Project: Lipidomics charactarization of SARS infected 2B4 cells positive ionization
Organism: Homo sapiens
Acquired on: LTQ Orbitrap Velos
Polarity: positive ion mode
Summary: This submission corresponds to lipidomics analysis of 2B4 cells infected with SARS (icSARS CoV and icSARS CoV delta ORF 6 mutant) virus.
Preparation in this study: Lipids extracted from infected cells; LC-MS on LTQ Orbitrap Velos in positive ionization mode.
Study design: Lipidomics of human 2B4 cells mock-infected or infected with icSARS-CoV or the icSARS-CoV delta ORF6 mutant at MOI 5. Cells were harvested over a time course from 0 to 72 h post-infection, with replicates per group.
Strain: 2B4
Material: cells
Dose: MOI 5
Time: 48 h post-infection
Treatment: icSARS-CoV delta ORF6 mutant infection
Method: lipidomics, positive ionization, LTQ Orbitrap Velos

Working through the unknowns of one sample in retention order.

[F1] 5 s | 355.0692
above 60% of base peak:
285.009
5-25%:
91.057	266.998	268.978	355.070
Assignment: Reads as siloxane background ion. Confidence 0.95.

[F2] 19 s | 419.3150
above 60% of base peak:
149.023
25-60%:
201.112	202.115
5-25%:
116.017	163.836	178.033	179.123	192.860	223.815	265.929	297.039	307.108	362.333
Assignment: Tentative composition C26H43O4+.

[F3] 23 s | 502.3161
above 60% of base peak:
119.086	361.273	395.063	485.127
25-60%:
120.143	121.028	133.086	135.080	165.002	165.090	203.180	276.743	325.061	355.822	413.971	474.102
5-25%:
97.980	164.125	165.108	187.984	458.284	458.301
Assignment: Tentative composition C29H44NO6+. This scan alone may not settle the call.

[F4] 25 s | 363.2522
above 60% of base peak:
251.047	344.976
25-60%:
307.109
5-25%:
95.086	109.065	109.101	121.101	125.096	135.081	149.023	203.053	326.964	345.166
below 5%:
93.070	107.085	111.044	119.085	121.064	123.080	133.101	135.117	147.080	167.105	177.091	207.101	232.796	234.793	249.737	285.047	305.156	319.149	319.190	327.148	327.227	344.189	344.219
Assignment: Tentative composition C22H35O4+. This scan alone may not settle the call. Much of the strong signal is not assigned to this ion.

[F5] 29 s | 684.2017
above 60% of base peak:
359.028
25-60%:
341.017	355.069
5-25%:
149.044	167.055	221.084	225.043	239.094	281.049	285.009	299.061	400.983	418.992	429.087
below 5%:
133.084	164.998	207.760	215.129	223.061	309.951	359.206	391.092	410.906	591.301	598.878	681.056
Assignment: Reads as siloxane background ion. Confidence 0.95.

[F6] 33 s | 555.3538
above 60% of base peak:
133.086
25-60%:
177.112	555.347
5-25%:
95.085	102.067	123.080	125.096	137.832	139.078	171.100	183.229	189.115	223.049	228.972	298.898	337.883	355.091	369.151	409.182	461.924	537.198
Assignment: By mass alone: 125.096 C8H13O+, 95.085 C7H11+.

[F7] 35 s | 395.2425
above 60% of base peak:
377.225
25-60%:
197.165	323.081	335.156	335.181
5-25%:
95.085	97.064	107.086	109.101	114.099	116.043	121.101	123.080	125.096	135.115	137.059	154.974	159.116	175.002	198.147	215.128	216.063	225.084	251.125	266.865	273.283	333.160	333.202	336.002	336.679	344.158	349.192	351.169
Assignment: By mass alone: 125.096 C8H13O+, 121.101 C9H13+, 109.101 C8H13+, 107.086 C8H11+, 95.085 C7H11+.

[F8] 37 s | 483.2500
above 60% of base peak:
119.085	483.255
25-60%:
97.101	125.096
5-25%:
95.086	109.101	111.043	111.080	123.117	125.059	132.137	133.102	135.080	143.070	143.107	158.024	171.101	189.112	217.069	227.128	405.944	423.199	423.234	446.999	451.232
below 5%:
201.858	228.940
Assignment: By mass alone: 171.101 C9H15O3+, 143.107 C8H15O2+, 143.070 C7H11O3+, 133.102 C10H13+, 132.137 C7H18NO+, 123.117 C9H15+, 119.085 C9H11+, 109.101 C8H13+, 97.101 C7H13+, 95.086 C7H11+.

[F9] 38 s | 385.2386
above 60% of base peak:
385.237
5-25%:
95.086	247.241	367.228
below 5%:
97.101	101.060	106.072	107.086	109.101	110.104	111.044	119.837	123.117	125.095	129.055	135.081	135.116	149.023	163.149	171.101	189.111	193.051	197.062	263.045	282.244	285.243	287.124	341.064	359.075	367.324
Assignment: Formula candidates: C21H37O4S+ (score 0.12, explains 66%). Neutral losses: H2O to 367.228. By mass alone: 135.116 C10H15+, 135.081 C9H11O+, 129.055 C6H9O3+, 123.117 C9H15+, 111.044 C6H7O2+, 109.101 C8H13+, 107.086 C8H11+, 101.060 C5H9O2+, 97.101 C7H13+, 95.086 C7H11+.

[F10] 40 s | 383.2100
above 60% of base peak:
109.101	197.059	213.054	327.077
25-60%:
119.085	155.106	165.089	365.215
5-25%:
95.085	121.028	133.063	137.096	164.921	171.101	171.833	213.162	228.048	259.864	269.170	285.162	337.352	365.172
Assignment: By mass alone: 171.101 C9H15O3+, 137.096 C9H13O+, 119.085 C9H11+, 109.101 C8H13+, 95.085 C7H11+.

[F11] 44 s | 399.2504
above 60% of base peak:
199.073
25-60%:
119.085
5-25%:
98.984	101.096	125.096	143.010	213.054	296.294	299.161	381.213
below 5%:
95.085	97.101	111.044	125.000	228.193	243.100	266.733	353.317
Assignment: [M+H]+ of C18H39O7P; best candidate, uncertain: Tri(butoxyethyl)phosphate, CCCCOCCOP(=O)(OCCOCCCC)OCCOCCCC. Likely class: Organic phosphoric acids and derivatives. Confidence 0.62.
Chance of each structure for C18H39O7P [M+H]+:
- Tri(butoxyethyl)phosphate, CCCCOCCOP(=O)(OCCOCCCC)OCCOCCCC, p=0.62
- tris[1-(2-methylpropoxy)ethyl] phosphate, CC(C)COC(C)OP(=O)(OC(C)OCC(C)C)OC(C)OCC(C)C, p=0.05
- tris[2-(2-methylpropoxy)ethyl] phosphate, CC(C)COCCOP(=O)(OCCOCC(C)C)OCCOCC(C)C, p=0.03
- none of these, p=0.30
Annotated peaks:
- 98.984 H4O4P+
- 101.096 C6H13O+
- 119.085 C9H11+
- 125.000 C2H6O4P+
- 125.096 C8H13O+
- 143.010 C2H8O5P+
- 199.073 C6H16O5P+
- 243.100 C8H20O6P+
- 299.161 C12H28O6P+

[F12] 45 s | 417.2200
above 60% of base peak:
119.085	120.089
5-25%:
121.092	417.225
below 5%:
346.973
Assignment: Formula candidates: C23H33N2O3S+ (score 0.13, explains 53%). By mass alone: 119.085 C9H11+.

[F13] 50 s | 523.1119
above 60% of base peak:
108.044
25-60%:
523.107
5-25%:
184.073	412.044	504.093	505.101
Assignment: Formula candidates: C29H19N2O8+ (score 0.37, explains 82%). Neutral losses: H2O to 505.101. By mass alone: 108.044 C6H6NO+.

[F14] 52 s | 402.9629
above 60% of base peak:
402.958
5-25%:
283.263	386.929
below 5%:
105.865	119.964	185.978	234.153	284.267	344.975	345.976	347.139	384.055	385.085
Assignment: Reads as inorganic or metal-containing ion. This scan alone may not settle the call. Confidence 0.78.

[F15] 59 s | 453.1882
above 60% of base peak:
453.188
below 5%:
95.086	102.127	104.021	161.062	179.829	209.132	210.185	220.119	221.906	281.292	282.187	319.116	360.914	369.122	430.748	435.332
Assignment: By mass alone: 102.127 C6H16N+, 95.086 C7H11+.

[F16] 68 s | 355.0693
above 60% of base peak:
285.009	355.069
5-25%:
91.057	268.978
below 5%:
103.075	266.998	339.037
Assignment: Reads as siloxane background ion. Confidence 0.95.
